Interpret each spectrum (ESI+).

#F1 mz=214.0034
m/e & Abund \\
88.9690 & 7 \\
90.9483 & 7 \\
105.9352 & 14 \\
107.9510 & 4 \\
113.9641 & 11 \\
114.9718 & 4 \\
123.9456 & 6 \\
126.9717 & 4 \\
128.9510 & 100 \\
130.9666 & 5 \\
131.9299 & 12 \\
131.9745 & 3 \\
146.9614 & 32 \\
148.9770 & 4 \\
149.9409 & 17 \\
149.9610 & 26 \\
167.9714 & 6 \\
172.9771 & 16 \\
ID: Reads as inorganic or metal-containing ion. Retention 0.8 min.

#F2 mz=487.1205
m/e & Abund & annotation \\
185.0421 & 4 & C6H10NaO5+ \\
270.0211 & 3 &  \\
325.0689 & 21 & C16H14NaO6+ \\
334.1446 & 2 &  \\
351.0698 & 14 & C14H16NaO9+ \\
391.4018 & 2 &  \\
487.1211 & 100 & precursor \\
ID: [M+Na]+ of C22H24O11; a weak lead is COc1cc(OC2OC(CO)C(O)C(O)C2O)c2c(c1)OC(c1ccc(O)cc1)C(O)C2=O or something close to it. Likely class: Flavonoids. Retention 3.6 min.

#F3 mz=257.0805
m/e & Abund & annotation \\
81.0704 & 4 &  \\
125.9456 & 3 &  \\
163.0390 & 76 & C9H7O3+ loss of C6H6O \\
193.1224 & 3 &  \\
202.8599 & 3 &  \\
215.9169 & 5 &  \\
215.9786 & 4 &  \\
229.0860 & 100 & C14H13O3+ loss of CO \\
257.0806 & 65 & precursor \\
ID: Ion C15H13O4+, likely [M+H]+ of C15H12O4; structure open. Retention 3.6 min.

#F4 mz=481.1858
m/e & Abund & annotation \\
137.0598 & 100 & C8H9O2+ \\
161.0593 & 3 &  \\
265.0861 & 10 & C17H13O3+ \\
285.1122 & 13 & C17H17O4+ \\
297.1120 & 13 & C18H17O4+ \\
421.1645 & 4 & C25H25O6+ loss of C2H4O2 \\
433.1656 & 3 &  \\
ID: Best ion formula, uncertain: C27H29O8+. Retention 3.7 min.

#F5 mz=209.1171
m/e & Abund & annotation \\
79.0549 & 49 & C6H7+ \\
81.0341 & 86 & C5H5O+ \\
81.0706 & 55 & C6H9+ \\
84.9603 & 57 &  \\
91.0548 & 52 & C7H7+ \\
93.0705 & 53 & C7H9+ \\
95.0497 & 48 & C6H7O+ \\
106.0418 & 32 & C7H6O+• \\
107.0496 & 87 & C7H7O+ \\
107.0859 & 26 & C8H11+ \\
111.0442 & 28 & C6H7O2+ loss of C6H10O \\
117.0702 & 33 & C9H9+ loss of C3H8O3 \\
121.0651 & 62 & C8H9O+ loss of C4H8O2 \\
121.1014 & 69 & C9H13+ loss of C3H4O3 \\
131.0858 & 32 & C10H11+ loss of C2H6O3 \\
135.1170 & 38 & C10H15+ loss of C2H2O3 \\
145.0651 & 33 & C10H9O+ loss of C2H8O2 \\
145.1013 & 67 & C11H13+ loss of CH2O2 + H2O \\
149.0599 & 93 & C9H9O2+ loss of C3H8O \\
149.0960 & 34 & C10H13O+ loss of C2H4O2 \\
155.0856 & 49 & C12H11+ loss of 3 H2O \\
163.1118 & 57 & C11H15O+ loss of CH2O2 \\
173.0962 & 60 & C12H13O+ loss of 2 H2O \\
177.0547 & 100 &  \\
181.0859 & 23 & C10H13O3+ loss of C2H4 \\
191.0705 & 32 &  \\
191.1068 & 43 & C12H15O2+ loss of H2O \\
209.1161 & 25 & precursor \\
ID: Composition C12H17O3+; not identified further. Retention 3.8 min.

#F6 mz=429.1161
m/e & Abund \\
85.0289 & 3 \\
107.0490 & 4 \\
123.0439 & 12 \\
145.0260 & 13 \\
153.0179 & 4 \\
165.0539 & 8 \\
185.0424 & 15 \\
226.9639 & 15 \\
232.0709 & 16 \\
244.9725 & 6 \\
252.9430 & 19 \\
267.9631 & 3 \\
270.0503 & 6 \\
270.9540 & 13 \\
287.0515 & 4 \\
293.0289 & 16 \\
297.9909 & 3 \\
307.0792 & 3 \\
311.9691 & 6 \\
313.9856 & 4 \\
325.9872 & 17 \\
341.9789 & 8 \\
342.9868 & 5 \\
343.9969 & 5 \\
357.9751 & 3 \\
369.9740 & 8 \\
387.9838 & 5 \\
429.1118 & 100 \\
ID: By mass alone: 123.0439 C7H7O2+, 107.0490 C7H7O+, 85.0289 C4H5O2+. Formula: undetermined. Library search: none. Retention 3.8 min.

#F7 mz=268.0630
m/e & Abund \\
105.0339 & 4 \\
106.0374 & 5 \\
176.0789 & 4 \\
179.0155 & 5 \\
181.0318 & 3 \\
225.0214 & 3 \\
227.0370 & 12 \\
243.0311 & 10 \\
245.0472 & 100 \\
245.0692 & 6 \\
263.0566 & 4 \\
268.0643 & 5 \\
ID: Likely iron adduct ion: FeC11H18NO3+. Retention 3.8 min.

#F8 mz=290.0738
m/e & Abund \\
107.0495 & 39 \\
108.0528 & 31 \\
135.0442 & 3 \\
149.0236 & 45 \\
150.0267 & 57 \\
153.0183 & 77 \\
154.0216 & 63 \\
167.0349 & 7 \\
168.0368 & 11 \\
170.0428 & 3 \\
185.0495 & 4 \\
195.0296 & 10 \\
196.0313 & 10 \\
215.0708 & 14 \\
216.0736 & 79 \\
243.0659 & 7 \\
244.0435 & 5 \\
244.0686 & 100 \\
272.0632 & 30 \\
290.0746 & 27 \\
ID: Losses from the precursor: H2O to 272.0632, CH2O2 to 244.0686, C2H2O3 to 216.0736. By mass alone: 153.0183 C7H5O4+, 107.0495 C7H7O+. Formula: undetermined. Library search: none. Retention 3.9 min.

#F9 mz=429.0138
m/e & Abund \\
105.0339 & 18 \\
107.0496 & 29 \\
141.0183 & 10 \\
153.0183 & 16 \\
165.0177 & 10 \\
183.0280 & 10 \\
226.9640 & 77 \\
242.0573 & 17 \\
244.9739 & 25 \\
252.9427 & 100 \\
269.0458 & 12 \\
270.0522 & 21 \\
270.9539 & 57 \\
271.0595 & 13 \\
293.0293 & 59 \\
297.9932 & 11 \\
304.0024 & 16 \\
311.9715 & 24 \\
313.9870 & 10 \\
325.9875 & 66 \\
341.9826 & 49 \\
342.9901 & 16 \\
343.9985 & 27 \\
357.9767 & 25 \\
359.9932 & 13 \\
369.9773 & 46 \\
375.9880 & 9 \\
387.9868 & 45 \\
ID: By mass alone: 153.0183 C7H5O4+, 141.0183 C6H5O4+, 107.0496 C7H7O+. Formula: undetermined. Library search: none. Retention 3.9 min.

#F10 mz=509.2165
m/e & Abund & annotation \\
137.0598 & 100 & C8H9O2+ \\
147.0445 & 7 & C9H7O2+ \\
149.0597 & 11 & C9H9O2+ \\
151.0393 & 6 & C8H7O3+ \\
151.0755 & 36 & C9H11O2+ \\
161.0598 & 91 & C10H9O2+ \\
161.0960 & 18 & C11H13O+ \\
163.0755 & 6 & C10H11O2+ \\
165.0554 & 9 & C9H9O3+ \\
165.0918 & 8 & C10H13O2+ \\
167.0708 & 7 & C9H11O3+ \\
175.0755 & 26 & C11H11O2+ \\
177.0545 & 6 & C10H9O3+ \\
177.0903 & 8 &  \\
189.0912 & 96 & C12H13O2+ \\
195.1017 & 19 & C11H15O3+ \\
207.1016 & 83 & C12H15O3+ \\
249.0906 & 7 & C17H13O2+ \\
265.0852 & 12 &  \\
283.0973 & 6 & C17H15O4+ \\
285.1124 & 11 & C17H17O4+ \\
297.1123 & 25 & C18H17O4+ \\
309.1125 & 8 & C19H17O4+ \\
311.0953 & 7 &  \\
311.1262 & 26 &  \\
323.1294 & 12 & C20H19O4+ \\
337.1443 & 11 & C21H21O4+ \\
367.1567 & 7 &  \\
ID: Ion C29H33O8+, likely [M+H]+ of C29H32O8; structure open. Retention 4.1 min.

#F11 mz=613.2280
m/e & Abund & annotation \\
137.0603 & 7 & C8H9O2+ \\
145.0651 & 9 & C10H9O+ \\
147.0444 & 10 & C9H7O2+ \\
167.0704 & 100 & C9H11O3+ \\
173.0599 & 34 & C11H9O2+ \\
181.0496 & 37 & C9H9O4+ \\
191.0703 & 3 &  \\
205.0863 & 7 & C12H13O3+ \\
233.0811 & 10 & C13H13O4+ \\
235.0965 & 10 & C13H15O4+ \\
357.1335 & 7 & C20H21O6+ \\
385.1284 & 21 & C21H21O7+ \\
387.1446 & 9 & C21H23O7+ \\
417.1546 & 16 & C22H25O8+ \\
613.2288 & 36 & precursor \\
ID: Best ion formula, uncertain: C32H37O12+. Likely class: Furanoid lignans. Retention 4.2 min.

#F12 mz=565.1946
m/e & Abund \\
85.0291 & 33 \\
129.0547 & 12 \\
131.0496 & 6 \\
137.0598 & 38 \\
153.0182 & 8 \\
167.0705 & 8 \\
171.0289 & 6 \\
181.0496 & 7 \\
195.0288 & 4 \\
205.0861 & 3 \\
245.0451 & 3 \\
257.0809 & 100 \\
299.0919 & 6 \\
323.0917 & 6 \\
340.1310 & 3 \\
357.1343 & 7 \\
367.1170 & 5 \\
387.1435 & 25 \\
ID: By mass alone: 171.0289 C7H7O5+, 129.0547 C6H9O3+, 85.0291 C4H5O2+. Formula: undetermined. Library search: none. Retention 4.2 min.

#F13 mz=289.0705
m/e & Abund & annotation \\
111.0080 & 2 &  \\
123.0442 & 2 &  \\
135.0442 & 3 & C8H7O2+ \\
137.0597 & 2 &  \\
145.0285 & 5 & C9H5O2+ \\
153.0183 & 56 & C7H5O4+ \\
161.0597 & 2 &  \\
163.0390 & 70 & C9H7O3+ \\
171.0289 & 5 & C7H7O5+ \\
179.0340 & 7 & C9H7O4+ \\
187.0393 & 3 & C11H7O3+ \\
271.0600 & 3 & C15H11O5+ loss of H2O \\
289.0707 & 100 & precursor \\
ID: Likely Eriodictyol, O=C1CC(c2ccc(O)c(O)c2)Oc2cc(O)cc(O)c21 or a close isomer (C15H12O6, [M+H]+). Retention 4.2 min.
Structure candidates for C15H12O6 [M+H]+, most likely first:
  Eriodictyol, O=C1CC(c2ccc(O)c(O)c2)Oc2cc(O)cc(O)c21 0.47
  2',3,4,4',6'-pentahydroxychalcone, O=C(C=Cc1ccc(O)c(O)c1)c1c(O)cc(O)cc1O 0.22
  none of these 0.31

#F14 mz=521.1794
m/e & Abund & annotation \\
107.0496 & 9 & C7H7O+ \\
121.0287 & 52 & C7H5O2+ \\
137.0601 & 6 & C8H9O2+ \\
147.0441 & 6 & C9H7O2+ \\
167.0702 & 13 & C9H11O3+ \\
186.0677 & 3 &  \\
201.0913 & 7 & C13H13O2+ \\
229.0863 & 14 & C14H13O3+ \\
231.1007 & 9 &  \\
247.0750 & 3 &  \\
248.0830 & 4 &  \\
263.1055 & 7 &  \\
290.0931 & 4 &  \\
291.1016 & 9 & C19H15O3+ \\
293.0804 & 4 &  \\
305.0807 & 3 &  \\
307.0961 & 5 &  \\
308.1053 & 5 &  \\
319.0962 & 8 &  \\
323.1271 & 9 &  \\
336.0996 & 6 &  \\
337.1069 & 6 & C20H17O5+ \\
351.1230 & 16 & C21H19O5+ \\
353.1020 & 6 & C20H17O6+ \\
368.1257 & 15 & C21H20O6+• \\
383.1490 & 100 & C22H23O6+ \\
ID: Ion C29H29O9+, likely [M+H]+ of C29H28O9; structure open. Retention 4.2 min.

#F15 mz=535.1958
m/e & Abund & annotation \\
107.0495 & 13 & C7H7O+ \\
131.0497 & 13 & C9H7O+ \\
137.0598 & 100 & C8H9O2+ \\
147.0438 & 10 & C9H7O2+ \\
151.0389 & 11 & C8H7O3+ \\
161.0596 & 14 & C10H9O2+ \\
175.0756 & 10 & C11H11O2+ \\
179.0711 & 10 & C10H11O3+ \\
203.0706 & 36 & C12H11O3+ \\
204.0785 & 14 & C12H12O3+• \\
215.0718 & 12 &  \\
217.0860 & 12 & C13H13O3+ \\
265.0855 & 14 &  \\
283.0967 & 10 & C17H15O4+ \\
297.1122 & 14 & C18H17O4+ \\
307.0958 & 15 &  \\
309.1122 & 11 & C19H17O4+ \\
310.1212 & 10 &  \\
319.0958 & 10 &  \\
321.1132 & 13 & C20H17O4+ \\
325.1077 & 13 & C19H17O5+ \\
333.1120 & 11 & C21H17O4+ \\
337.1075 & 16 & C20H17O5+ \\
340.1310 & 41 & C20H20O5+• \\
351.1252 & 12 &  \\
363.1232 & 11 & C22H19O5+ \\
487.1725 & 10 &  \\
499.1720 & 10 &  \\
ID: Ion C30H31O9+, likely [M+H]+ of C30H30O9; structure open. Retention 4.2 min.
Structure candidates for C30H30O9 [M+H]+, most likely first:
  COc1cc(C2Oc3c(OC)cc(C4Oc5c(OC)cc(C=CC=O)cc5C4CO)cc3C2CO)ccc1O 0.08
  COc1cc(C=C(CO)Oc2ccc(C3Oc4c(OC)cc(C=CC=O)cc4C3CO)cc2OC)ccc1O (in silico) 0.06
  COC(=O)C=Cc1ccc(OC(CO)C(Oc2ccc(C=CC(=O)OC)cc2)c2ccc(O)c(OC)c2)cc1 0.03
  none of these 0.83

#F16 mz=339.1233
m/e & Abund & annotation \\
107.0859 & 12 & C8H11+ \\
121.0290 & 21 & C7H5O2+ \\
135.0807 & 16 & C9H11O+ \\
137.0594 & 13 & C8H9O2+ \\
153.0912 & 71 & C9H13O2+ \\
177.0549 & 34 & C10H9O3+ \\
186.0676 & 10 & C12H10O2+• \\
219.0799 & 14 & C16H11O+ \\
229.0875 & 22 &  \\
236.0831 & 10 & C16H12O2+• \\
247.0778 & 14 &  \\
247.1330 & 11 &  \\
251.1068 & 46 & C17H15O2+ loss of C3H4O3 \\
257.1545 & 9 &  \\
264.0778 & 40 & C17H12O3+• \\
265.0871 & 9 & C17H13O3+ loss of C3H6O2 \\
275.1645 & 8 &  \\
278.0936 & 8 &  \\
279.1005 & 28 &  \\
289.0854 & 8 &  \\
293.1391 & 36 &  \\
298.0494 & 10 &  \\
303.1592 & 8 &  \\
307.0966 & 93 & C19H15O4+ loss of CH4O \\
308.1041 & 13 & C19H16O4+• \\
311.1272 & 18 &  \\
321.1702 & 9 &  \\
339.1232 & 100 & precursor \\
ID: Best ion formula, uncertain: C20H19O5+. Possibly formed in the source. Retention 4.3 min.

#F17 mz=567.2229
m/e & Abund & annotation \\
107.0495 & 10 & C7H7O+ \\
121.0648 & 8 & C8H9O+ \\
133.0649 & 10 & C9H9O+ \\
137.0599 & 26 & C8H9O2+ \\
147.0442 & 9 & C9H7O2+ \\
153.0546 & 32 & C8H9O3+ \\
161.0600 & 27 & C10H9O2+ \\
165.0546 & 9 & C9H9O3+ \\
167.0703 & 100 & C9H11O3+ \\
175.0752 & 20 & C11H11O2+ \\
177.0548 & 14 & C10H9O3+ \\
181.0493 & 12 & C9H9O4+ \\
187.0754 & 36 & C12H11O2+ \\
191.0703 & 17 & C11H11O3+ \\
199.0755 & 8 & C13H11O2+ \\
251.1078 & 6 & C17H15O2+ \\
276.0781 & 8 &  \\
277.0847 & 7 &  \\
281.1170 & 10 & C18H17O3+ \\
291.1009 & 6 &  \\
307.0970 & 25 & C19H15O4+ \\
309.1125 & 17 & C19H17O4+ \\
319.0969 & 9 & C20H15O4+ \\
321.1126 & 9 & C20H17O4+ \\
323.1289 & 8 & C20H19O4+ \\
339.1230 & 47 & C20H19O5+ \\
341.1381 & 20 & C20H21O5+ \\
351.1241 & 17 & C21H19O5+ \\
ID: Best ion formula, uncertain: C31H35O10+. Retention 4.3 min.

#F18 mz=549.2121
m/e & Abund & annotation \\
91.0546 & 9 & C7H7+ \\
107.0495 & 9 & C7H7O+ \\
111.0444 & 23 & C6H7O2+ \\
119.0495 & 18 & C8H7O+ \\
125.0600 & 14 & C7H9O2+ \\
137.0601 & 9 & C8H9O2+ \\
147.0443 & 12 & C9H7O2+ \\
149.0598 & 12 & C9H9O2+ \\
151.0753 & 13 & C9H11O2+ \\
153.0547 & 100 & C8H9O3+ \\
161.0599 & 11 & C10H9O2+ \\
167.0705 & 31 & C9H11O3+ \\
174.0677 & 29 & C11H10O2+• \\
175.0750 & 9 & C11H11O2+ \\
177.0544 & 11 & C10H9O3+ \\
186.0674 & 8 &  \\
187.0752 & 10 & C12H11O2+ \\
209.0811 & 18 & C11H13O4+ \\
216.0782 & 24 & C13H12O3+• \\
229.0860 & 27 & C14H13O3+ \\
251.1072 & 27 & C17H15O2+ \\
264.0783 & 21 & C17H12O3+• \\
279.1014 & 20 & C18H15O3+ \\
307.0966 & 83 & C19H15O4+ \\
308.1042 & 13 & C19H16O4+• \\
309.1132 & 9 & C19H17O4+ \\
339.1227 & 87 & C20H19O5+ \\
340.1305 & 28 & C20H20O5+• \\
ID: Best ion formula, uncertain: C31H33O9+. Retention 4.4 min.

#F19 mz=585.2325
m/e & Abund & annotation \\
121.0286 & 4 &  \\
151.0392 & 14 & C8H7O3+ \\
153.0549 & 13 & C8H9O3+ \\
201.1639 & 4 &  \\
219.1015 & 3 &  \\
229.1585 & 19 & C16H21O+ \\
247.1693 & 100 & C16H23O2+ \\
253.0857 & 6 & C16H13O3+ \\
253.1216 & 3 &  \\
275.1639 & 7 & C17H23O3+ \\
281.1164 & 3 &  \\
293.1747 & 24 & C17H25O4+ \\
299.1283 & 5 & C18H19O4+ \\
309.1137 & 3 &  \\
313.1072 & 6 & C18H17O5+ \\
327.1225 & 33 & C19H19O5+ \\
341.1371 & 4 &  \\
359.1490 & 65 & C20H23O6+ \\
371.1479 & 4 &  \\
ID: Best ion formula, uncertain: C31H37O11+. Likely class: 2-arylbenzofuran flavonoids. Retention 4.5 min.

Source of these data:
Source: Mus musculus
Instrument: Q Exactive
Study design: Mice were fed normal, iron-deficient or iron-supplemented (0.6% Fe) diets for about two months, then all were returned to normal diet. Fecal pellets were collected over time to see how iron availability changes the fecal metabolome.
This injection: material: feces; extract: methanol-water (4:1); method: C18 reverse phase, ESI positive, Q Exactive, microflow
Project: 09182020 Mouse diet study microflow
Tags: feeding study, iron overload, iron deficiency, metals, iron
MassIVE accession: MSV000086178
